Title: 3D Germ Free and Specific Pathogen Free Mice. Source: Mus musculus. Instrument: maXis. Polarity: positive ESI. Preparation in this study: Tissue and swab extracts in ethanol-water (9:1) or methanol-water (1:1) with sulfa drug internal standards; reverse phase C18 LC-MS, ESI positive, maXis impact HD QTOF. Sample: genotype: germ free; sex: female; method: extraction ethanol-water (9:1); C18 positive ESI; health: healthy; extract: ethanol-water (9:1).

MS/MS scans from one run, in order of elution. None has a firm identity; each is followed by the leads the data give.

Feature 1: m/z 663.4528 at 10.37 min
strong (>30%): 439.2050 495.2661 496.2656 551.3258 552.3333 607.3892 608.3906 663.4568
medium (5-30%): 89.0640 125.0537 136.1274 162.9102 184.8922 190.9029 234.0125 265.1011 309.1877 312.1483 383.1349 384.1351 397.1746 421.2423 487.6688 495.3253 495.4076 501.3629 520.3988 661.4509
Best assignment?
Tentatively Tris(2,4-di-tert-butylphenyl)phosphate, CC(C)(C)c1ccc(OP(=O)(Oc2ccc(C(C)(C)C)cc2C(C)(C)C)Oc2ccc(C(C)(C)C)cc2C(C)(C)C)c(C(C)(C)C)c1 (C42H63O4P, [M+H]+). Class: Organic phosphoric acids and derivatives. (p = 0.60).
Assigned peaks: m/z 607.3892 C38H56O4P+ (C4H8 lost); m/z 552.3333 C34H49O4P+•; m/z 551.3258 C34H48O4P+ (C8H16 lost); m/z 495.2661 C30H40O4P+ (C12H24 lost); m/z 439.2050 C26H32O4P+; m/z 312.1483 C16H25O4P+•; m/z 265.1011 C21H13+
Structure candidates for C42H63O4P [M+H]+, most likely first: Tris(2,4-di-tert-butylphenyl)phosphate, CC(C)(C)c1ccc(OP(=O)(Oc2ccc(C(C)(C)C)cc2C(C)(C)C)Oc2ccc(C(C)(C)C)cc2C(C)(C)C)c(C(C)(C)C)c1, p=0.60; other, p=0.40

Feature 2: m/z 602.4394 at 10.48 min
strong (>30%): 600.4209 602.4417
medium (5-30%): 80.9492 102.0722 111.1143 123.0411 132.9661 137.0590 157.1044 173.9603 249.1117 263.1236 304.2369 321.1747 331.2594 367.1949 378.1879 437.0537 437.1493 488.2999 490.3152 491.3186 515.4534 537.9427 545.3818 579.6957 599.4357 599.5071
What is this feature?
Tentative composition C34H61NNaO6+. A better scan would help confirm this.

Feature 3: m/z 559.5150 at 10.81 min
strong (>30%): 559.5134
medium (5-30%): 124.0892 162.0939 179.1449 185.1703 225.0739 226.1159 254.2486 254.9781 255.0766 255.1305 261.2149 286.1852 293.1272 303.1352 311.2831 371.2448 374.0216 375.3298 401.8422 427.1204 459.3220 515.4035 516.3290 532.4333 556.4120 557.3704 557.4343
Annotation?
Tentative composition C34H68N2NaO2+. This ion alone may not settle the call. Some main peaks are unassigned, so the spectrum may be mixed.

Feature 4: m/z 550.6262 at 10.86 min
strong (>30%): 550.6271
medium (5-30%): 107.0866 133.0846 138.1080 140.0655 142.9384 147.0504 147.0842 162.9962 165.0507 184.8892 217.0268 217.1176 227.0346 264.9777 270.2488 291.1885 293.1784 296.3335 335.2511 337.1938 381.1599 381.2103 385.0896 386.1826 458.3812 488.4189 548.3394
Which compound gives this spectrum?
Tentative composition C38H80N+. A better scan would help confirm this. Some main peaks are unassigned, so the spectrum may be mixed.

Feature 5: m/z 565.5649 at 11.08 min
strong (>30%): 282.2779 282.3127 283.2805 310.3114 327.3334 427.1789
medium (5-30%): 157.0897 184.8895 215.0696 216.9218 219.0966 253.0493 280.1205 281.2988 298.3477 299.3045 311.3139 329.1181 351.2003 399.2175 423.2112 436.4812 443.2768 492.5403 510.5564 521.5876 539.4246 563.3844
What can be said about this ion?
Tentative composition C36H73N2O2+. Some main peaks are unassigned, so the spectrum may be mixed.

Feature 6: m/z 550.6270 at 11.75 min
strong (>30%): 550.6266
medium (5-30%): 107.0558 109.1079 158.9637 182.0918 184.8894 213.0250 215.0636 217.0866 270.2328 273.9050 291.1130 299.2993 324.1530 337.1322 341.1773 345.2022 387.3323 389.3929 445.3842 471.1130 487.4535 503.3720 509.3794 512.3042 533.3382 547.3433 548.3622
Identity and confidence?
Tentative composition C38H80N+.

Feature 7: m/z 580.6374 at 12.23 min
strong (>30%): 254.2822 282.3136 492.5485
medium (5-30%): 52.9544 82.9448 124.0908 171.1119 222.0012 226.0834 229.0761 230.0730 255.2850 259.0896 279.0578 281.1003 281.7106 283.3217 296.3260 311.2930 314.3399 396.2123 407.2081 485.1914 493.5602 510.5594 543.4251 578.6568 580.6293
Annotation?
Tentative composition C39H82NO+. Some main peaks are unassigned, so the spectrum may be mixed.

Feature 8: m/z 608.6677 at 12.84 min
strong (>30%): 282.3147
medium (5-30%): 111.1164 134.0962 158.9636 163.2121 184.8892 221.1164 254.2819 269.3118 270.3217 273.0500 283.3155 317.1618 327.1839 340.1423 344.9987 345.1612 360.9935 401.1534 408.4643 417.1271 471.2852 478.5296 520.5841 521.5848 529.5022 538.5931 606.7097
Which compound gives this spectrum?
Tentative composition C41H86NO+. A better scan would help confirm this. (p = 0.66).
Assigned peaks: m/z 538.5931 C36H76NO+ (C5H10 lost); m/z 520.5841 C36H74N+ (C5H12O lost); m/z 282.3147 C19H40N+; m/z 111.1164 C8H15+

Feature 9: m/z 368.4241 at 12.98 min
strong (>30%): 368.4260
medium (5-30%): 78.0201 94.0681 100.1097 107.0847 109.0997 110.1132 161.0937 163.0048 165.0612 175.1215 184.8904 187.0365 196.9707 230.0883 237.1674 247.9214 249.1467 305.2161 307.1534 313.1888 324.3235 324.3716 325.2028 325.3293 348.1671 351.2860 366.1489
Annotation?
Tentative composition C25H54N+. Some main peaks are unassigned, so the spectrum may be mixed.

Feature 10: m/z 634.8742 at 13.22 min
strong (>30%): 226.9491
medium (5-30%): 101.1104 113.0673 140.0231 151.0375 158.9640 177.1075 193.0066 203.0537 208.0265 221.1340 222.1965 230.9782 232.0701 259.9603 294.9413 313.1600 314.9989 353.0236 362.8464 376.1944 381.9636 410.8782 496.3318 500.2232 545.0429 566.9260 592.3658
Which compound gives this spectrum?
Likely inorganic or metal-containing ion. A better scan would help confirm this. (p = 0.78)
